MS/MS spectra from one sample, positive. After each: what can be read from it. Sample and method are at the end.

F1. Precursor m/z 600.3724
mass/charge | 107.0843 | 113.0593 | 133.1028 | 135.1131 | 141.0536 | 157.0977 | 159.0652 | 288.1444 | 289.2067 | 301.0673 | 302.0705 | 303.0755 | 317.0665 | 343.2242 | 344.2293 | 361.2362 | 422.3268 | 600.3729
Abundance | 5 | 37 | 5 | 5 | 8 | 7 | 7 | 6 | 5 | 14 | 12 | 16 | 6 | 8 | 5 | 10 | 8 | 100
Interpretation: By mass alone: 107.0843 C8H11+. Retention 3.1 min.

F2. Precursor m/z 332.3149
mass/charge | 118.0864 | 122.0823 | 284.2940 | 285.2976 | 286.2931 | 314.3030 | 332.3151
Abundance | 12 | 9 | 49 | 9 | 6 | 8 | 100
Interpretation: Ion C19H42NO3+, likely [M+H]+ of C19H41NO3; structure open. Retention 5.5 min.
Possible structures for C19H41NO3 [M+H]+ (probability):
  CCCCCCCCCCCCCCC[N+]([O-])(CCO)CCO (in silico) (20%)
  other (80%)
Assigned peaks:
  332.3151 = precursor
  314.3030 = C19H40NO2+ (loss of H2O)
  284.2940 = C18H38NO+ (loss of CH4O2)
  118.0864 = C5H12NO2+

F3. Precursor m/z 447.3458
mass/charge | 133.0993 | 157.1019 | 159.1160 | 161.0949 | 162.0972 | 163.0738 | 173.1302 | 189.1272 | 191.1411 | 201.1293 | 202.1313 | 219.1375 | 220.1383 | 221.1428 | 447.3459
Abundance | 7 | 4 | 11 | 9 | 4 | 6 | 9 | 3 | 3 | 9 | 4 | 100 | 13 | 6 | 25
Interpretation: Ion formula probably C28H47O4+. Retention 8.8 min.
Assigned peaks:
  447.3459 = precursor
  219.1375 = C14H19O2+
  163.0738 = C10H11O2+
  161.0949 = C11H13O+
  159.1160 = C12H15+

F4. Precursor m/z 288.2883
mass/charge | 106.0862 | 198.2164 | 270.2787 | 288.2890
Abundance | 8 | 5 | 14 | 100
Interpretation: Ion C17H38NO2+, likely [M+H]+ of C17H37NO2; structure open. Retention 4.9 min.
Possible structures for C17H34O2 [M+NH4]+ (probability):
  Methyl hexadecanoate, CCCCCCCCCCCCCCCC(=O)OC (6%)
  FA 17:0, CCCCCCCCCCCCCCCCC(=O)O (4%)
  other (90%)
Assigned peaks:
  288.2890 = precursor
  270.2787 = C17H36NO+ (loss of H2O)
  106.0862 = C4H12NO2+

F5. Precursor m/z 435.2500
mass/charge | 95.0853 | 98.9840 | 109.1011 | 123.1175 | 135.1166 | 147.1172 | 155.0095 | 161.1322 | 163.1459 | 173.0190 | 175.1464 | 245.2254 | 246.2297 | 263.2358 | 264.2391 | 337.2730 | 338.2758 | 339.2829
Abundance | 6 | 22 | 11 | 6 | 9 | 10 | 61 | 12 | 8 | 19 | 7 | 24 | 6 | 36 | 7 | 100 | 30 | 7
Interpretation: Tentatively the lipid LPA 18:2 (C21H39O7P, [M+H]+). Retention 6.0 min.
Assigned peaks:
  337.2730 = C21H37O3+ (loss of H3PO4)
  263.2358 = C18H31O+
  245.2254 = C18H29+
  175.1464 = C13H19+
  161.1322 = C12H17+
  155.0095 = C3H8O5P+
  147.1172 = C11H15+
  135.1166 = C10H15+
  109.1011 = C8H13+
  98.9840 = H4O4P+
  95.0853 = C7H11+

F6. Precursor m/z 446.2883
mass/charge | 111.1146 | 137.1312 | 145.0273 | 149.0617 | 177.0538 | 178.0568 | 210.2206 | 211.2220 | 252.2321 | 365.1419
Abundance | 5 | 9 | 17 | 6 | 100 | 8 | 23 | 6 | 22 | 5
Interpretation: Ion formula probably C26H40NO5+. Retention 6.1 min.
Assigned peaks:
  252.2321 = C16H30NO+
  210.2206 = C14H28N+
  177.0538 = C10H9O3+
  145.0273 = C9H5O2+
  137.1312 = C10H17+

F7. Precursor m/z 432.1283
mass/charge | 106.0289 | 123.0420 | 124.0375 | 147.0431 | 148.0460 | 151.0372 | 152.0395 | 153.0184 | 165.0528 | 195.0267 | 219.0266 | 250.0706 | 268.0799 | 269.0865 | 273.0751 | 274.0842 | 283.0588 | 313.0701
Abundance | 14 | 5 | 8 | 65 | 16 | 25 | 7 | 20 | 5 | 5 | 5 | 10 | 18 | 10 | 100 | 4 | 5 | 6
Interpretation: Ion formula probably C21H22NO9+. Retention 2.8 min.
Assigned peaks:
  313.0701 = C17H13O6+
  283.0588 = C16H11O5+
  274.0842 = C18H12NO2+
  273.0751 = C15H13O5+
  268.0799 = C12H14NO6+
  250.0706 = C12H12NO5+
  219.0266 = C11H7O5+
  153.0184 = C7H5O4+
  147.0431 = C9H7O2+
  106.0289 = C6H4NO+

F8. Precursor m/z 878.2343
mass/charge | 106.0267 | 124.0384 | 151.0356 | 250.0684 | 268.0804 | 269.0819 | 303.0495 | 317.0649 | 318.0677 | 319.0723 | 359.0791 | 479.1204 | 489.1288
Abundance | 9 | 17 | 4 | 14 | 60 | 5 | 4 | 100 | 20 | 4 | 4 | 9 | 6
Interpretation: Ion C39H44NO22+, likely [M+H]+ of C39H43NO22; structure open. Class: Flavonoids. Retention 2.6 min.
Assigned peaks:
  489.1288 = C13H29O19+
  479.1204 = C15H27O17+
  317.0649 = C16H13O7+
  268.0804 = C12H14NO6+
  250.0684 = C12H12NO5+
  124.0384 = C6H6NO2+

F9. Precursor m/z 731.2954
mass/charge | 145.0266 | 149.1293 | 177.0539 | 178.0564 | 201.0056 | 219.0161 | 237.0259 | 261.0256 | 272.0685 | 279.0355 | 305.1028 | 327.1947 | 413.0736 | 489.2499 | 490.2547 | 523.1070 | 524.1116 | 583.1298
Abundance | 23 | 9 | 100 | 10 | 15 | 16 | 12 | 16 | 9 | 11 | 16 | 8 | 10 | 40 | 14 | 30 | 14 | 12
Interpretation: Unknown. Retention 4.0 min.

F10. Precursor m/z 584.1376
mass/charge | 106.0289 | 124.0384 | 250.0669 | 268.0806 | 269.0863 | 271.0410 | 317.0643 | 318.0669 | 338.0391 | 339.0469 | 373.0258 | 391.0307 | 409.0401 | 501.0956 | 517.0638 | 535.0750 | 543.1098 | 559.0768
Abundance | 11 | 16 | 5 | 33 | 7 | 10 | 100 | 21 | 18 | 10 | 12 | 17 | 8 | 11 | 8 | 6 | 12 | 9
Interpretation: Formula candidates: C28H26NO13+ 0.51. If C28H26NO13+: assigned ions: 543.1098 C26H23O13+, 409.0401 C17H13O12+, 339.0469 C18H11O7+, 317.0643 C16H13O7+, 268.0806 C12H14NO6+. Retention 3.3 min.

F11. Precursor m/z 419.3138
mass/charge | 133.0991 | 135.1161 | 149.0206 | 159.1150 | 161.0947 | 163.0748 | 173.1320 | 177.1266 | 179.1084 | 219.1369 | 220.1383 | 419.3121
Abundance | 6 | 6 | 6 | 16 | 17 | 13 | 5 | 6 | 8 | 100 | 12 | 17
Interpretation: Formula candidates: C26H43O4+ 0.57. If C26H43O4+: peaks explained: 219.1369 C14H19O2+, 177.1266 C12H17O+, 173.1320 C13H17+, 163.0748 C10H11O2+, 161.0947 C11H13O+, 135.1161 C10H15+. Retention 8.3 min.

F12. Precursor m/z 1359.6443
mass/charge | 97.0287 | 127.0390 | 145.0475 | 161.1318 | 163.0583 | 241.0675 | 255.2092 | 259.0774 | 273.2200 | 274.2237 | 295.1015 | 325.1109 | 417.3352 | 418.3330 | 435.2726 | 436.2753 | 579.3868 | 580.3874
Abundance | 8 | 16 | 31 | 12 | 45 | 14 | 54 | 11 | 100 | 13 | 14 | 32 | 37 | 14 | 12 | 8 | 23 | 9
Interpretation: By mass alone: 161.1318 C12H17+, 127.0390 C6H7O3+, 97.0287 C5H5O2+. Retention 3.4 min.

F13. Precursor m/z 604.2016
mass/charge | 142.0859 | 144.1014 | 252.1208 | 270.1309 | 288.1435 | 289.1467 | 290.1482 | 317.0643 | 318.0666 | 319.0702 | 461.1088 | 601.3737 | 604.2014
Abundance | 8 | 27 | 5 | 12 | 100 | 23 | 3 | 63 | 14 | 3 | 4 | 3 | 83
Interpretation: By mass alone: 144.1014 C7H14NO2+, 142.0859 C7H12NO2+. Retention 3.0 min.

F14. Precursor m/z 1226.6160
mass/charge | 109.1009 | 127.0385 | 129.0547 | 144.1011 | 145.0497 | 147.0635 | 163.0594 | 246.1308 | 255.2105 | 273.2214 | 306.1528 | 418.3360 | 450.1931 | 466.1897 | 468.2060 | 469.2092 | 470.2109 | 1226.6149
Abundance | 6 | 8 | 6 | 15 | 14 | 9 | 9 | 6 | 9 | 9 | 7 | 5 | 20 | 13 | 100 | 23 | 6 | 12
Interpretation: By mass alone: 129.0547 C6H9O3+, 109.1009 C8H13+. Retention 3.5 min.

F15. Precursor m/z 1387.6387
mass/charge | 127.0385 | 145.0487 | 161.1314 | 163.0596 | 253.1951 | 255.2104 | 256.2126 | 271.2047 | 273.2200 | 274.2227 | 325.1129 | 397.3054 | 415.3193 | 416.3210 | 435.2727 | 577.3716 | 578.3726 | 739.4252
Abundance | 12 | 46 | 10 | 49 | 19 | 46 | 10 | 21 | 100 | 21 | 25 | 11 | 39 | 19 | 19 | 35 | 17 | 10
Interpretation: By mass alone: 161.1314 C12H17+. Retention 3.4 min.

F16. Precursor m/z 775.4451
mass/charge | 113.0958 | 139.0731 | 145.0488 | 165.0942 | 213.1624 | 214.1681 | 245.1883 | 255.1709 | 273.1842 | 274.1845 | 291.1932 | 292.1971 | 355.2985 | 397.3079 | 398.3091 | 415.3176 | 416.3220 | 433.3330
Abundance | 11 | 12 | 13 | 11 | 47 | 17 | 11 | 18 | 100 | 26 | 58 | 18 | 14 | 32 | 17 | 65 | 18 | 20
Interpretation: Ion formula probably C39H67O15+. Class: Steroids and steroid derivatives. Retention 3.7 min.
Assigned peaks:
  415.3176 = C27H43O3+
  397.3079 = C27H41O2+
  355.2985 = C25H39O+
  291.1932 = C18H27O3+
  273.1842 = C18H25O2+
  245.1883 = C17H25O+
  213.1624 = C16H21+
  145.0488 = C6H9O4+
  113.0958 = C7H13O+

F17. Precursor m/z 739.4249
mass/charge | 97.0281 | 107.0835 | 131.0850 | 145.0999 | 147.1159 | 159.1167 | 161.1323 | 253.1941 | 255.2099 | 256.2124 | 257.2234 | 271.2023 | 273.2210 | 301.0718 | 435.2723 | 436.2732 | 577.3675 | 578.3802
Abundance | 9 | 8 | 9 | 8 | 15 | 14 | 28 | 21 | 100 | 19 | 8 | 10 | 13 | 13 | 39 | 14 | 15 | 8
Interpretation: Ion formula probably C39H63O13+. Retention 3.4 min.
Assigned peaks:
  577.3675 = C33H53O8+
  435.2723 = C25H39O6+
  273.2210 = C19H29O+
  255.2099 = C19H27+
  253.1941 = C19H25+
  161.1323 = C12H17+
  159.1167 = C12H15+
  147.1159 = C11H15+
  145.0999 = C11H13+
  131.0850 = C10H11+
  97.0281 = C5H5O2+

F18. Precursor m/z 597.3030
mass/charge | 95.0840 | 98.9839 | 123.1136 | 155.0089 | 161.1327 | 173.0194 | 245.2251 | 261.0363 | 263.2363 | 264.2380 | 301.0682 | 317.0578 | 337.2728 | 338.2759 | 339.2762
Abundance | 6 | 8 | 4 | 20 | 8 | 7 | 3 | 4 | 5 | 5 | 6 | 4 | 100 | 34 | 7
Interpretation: Tentatively the lipid LPI 18:2 (C27H49O12P, [M+H]+). Retention 5.4 min.
Assigned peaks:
  337.2728 = C21H37O3+
  263.2363 = C18H31O+
  261.0363 = C6H14O9P+
  173.0194 = C3H10O6P+
  161.1327 = C12H17+
  155.0089 = C3H8O5P+
  98.9839 = H4O4P+

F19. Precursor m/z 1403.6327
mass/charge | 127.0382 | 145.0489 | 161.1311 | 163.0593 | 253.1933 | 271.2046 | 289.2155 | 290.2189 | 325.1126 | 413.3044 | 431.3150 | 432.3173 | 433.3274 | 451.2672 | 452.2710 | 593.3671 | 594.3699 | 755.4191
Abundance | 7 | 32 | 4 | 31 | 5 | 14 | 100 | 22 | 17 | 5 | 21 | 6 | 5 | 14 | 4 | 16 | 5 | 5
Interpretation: Ion formula probably C74H92N8NaO18+. Another ion of the same compound would help confirm this. Retention 3.1 min.
Assigned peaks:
  289.2155 = C19H29O2+
  271.2046 = C19H27O+
  253.1933 = C19H25+
  163.0593 = C6H11O5+
  161.1311 = C12H17+
  145.0489 = C6H9O4+
  127.0382 = C6H7O3+

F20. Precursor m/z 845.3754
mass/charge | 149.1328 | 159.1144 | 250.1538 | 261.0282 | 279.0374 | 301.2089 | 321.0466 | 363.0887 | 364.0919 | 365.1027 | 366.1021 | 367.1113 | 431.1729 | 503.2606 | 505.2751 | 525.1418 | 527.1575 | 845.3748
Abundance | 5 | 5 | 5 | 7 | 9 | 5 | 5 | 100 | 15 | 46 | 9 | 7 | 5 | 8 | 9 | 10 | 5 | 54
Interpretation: Ion formula probably C38H62NaO19+. Retention 3.5 min.
Assigned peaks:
  845.3748 = precursor
  367.1113 = C28H15O+
  365.1027 = C12H22NaO11+
  149.1328 = C11H17+

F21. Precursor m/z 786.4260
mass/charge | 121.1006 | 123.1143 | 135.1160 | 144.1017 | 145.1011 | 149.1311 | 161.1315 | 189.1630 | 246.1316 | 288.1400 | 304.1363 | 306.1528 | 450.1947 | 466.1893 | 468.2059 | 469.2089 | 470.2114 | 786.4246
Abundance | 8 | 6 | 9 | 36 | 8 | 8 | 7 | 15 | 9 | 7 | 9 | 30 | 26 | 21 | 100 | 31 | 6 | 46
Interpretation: By mass alone: 161.1315 C12H17+, 149.1311 C11H17+, 145.1011 C11H13+, 144.1017 C7H14NO2+, 135.1160 C10H15+, 121.1006 C9H13+. Retention 3.6 min.

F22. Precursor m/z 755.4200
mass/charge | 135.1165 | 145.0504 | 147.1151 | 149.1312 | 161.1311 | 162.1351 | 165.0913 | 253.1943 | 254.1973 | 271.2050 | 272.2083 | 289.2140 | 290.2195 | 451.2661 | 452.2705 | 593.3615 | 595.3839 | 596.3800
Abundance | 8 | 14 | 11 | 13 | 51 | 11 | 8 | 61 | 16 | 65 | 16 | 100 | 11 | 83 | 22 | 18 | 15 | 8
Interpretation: Ion formula probably C39H63O14+. Class: Steroids and steroid derivatives. Retention 3.1 min.
Assigned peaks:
  595.3839 = C33H55O9+
  451.2661 = C25H39O7+
  289.2140 = C19H29O2+
  271.2050 = C19H27O+
  253.1943 = C19H25+
  161.1311 = C12H17+
  149.1312 = C11H17+
  135.1165 = C10H15+

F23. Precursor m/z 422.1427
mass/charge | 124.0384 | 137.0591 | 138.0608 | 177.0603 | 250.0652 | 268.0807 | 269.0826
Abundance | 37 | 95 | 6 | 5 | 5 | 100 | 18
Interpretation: Ion C20H24NO9+, likely [M+H]+ of C20H23NO9; structure open. Class: Organooxygen compounds. Retention 2.5 min.
Possible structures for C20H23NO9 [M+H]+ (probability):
  COc1cc(CO)ccc1OC1OC(COC(=O)c2cccnc2)C(O)C(O)C1O (in silico) (19%)
  other (81%)
Assigned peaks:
  268.0807 = C12H14NO6+
  137.0591 = C8H9O2+
  124.0384 = C6H6NO2+

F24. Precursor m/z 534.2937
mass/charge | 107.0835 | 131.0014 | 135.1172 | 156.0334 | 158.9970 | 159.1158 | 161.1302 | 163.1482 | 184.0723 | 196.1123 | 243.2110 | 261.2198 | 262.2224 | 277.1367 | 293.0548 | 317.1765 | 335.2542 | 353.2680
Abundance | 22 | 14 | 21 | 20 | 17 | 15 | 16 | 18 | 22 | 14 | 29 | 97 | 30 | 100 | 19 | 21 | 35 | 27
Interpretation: By mass alone: 163.1482 C12H19+, 159.1158 C12H15+, 135.1172 C10H15+. Retention 5.6 min.

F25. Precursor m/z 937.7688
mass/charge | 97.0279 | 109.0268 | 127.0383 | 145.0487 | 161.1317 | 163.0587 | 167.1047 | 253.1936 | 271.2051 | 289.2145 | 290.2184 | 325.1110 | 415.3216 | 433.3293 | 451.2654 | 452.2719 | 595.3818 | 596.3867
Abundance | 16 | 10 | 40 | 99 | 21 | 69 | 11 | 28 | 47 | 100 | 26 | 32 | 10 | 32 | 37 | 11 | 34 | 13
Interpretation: By mass alone: 161.1317 C12H17+. Retention 3.1 min.

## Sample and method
Organism or sample type: Capsicum annuum
MS platform: maXis
Study design: Untargeted LC-MS/MS metabolomics of dissected aerial tissues (leaf, stem, flower, fruit, petiole) of tomato, pepper and Bluewitch nightshade plants, to map metabolite distribution across plant parts for 3D imaging. Tissue types are compared within each species.
Preparation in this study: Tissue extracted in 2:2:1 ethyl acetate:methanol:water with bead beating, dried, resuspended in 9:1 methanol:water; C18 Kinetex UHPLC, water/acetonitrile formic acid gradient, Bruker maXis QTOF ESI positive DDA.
Material: dry fruit
Method: maXis QTOF, C18, positive mode
Study: 3D Nightshade MaXis
